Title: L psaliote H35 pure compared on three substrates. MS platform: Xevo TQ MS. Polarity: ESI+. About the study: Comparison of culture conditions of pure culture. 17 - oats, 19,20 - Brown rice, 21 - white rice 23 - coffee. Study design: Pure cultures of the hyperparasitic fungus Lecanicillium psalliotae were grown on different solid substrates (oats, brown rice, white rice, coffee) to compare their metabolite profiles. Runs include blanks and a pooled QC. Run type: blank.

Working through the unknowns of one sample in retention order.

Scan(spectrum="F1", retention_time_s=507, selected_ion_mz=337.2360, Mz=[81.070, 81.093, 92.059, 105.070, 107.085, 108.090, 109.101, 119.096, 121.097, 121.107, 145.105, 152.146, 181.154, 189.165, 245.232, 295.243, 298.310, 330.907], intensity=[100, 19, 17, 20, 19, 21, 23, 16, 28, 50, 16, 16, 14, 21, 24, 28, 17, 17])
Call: Tentative composition C18H34NaO4+.

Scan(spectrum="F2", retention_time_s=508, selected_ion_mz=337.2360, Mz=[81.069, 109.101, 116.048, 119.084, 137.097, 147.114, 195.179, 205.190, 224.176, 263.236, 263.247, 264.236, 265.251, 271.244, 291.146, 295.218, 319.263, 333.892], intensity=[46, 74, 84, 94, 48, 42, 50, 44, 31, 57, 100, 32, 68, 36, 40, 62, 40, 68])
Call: Tentative composition C18H34NaO4+.

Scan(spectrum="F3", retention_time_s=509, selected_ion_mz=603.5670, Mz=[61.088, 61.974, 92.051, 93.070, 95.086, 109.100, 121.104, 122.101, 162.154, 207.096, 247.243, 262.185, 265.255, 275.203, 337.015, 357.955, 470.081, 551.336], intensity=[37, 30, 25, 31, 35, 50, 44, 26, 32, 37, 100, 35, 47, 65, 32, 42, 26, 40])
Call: Formula: undetermined. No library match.

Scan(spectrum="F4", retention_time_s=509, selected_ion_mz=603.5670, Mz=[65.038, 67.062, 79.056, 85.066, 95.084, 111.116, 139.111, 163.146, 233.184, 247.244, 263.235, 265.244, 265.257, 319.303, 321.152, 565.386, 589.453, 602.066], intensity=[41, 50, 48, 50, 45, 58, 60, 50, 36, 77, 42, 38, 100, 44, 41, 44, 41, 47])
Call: Formula: undetermined. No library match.

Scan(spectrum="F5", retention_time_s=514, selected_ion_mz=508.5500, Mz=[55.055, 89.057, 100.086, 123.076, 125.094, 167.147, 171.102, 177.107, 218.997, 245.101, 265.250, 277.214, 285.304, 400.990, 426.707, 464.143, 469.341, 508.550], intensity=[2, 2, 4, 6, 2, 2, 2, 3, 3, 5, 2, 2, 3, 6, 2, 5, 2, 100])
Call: Formula: undetermined. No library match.

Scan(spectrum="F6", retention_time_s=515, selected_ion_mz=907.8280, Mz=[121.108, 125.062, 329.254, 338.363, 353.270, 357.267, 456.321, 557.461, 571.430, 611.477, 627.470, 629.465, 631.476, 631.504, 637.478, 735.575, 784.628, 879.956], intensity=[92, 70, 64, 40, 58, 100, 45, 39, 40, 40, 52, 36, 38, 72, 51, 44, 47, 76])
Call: Formula: undetermined. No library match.

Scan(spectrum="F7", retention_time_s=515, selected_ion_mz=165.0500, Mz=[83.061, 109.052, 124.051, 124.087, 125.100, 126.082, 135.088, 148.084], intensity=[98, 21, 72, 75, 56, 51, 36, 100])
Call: Formula: undetermined. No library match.

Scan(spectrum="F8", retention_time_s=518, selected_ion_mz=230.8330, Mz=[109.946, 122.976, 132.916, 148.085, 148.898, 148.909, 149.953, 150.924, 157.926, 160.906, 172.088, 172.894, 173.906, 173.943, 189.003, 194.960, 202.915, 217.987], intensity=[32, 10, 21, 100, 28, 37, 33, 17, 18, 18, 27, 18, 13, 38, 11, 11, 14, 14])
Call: Likely inorganic or metal-containing ion.
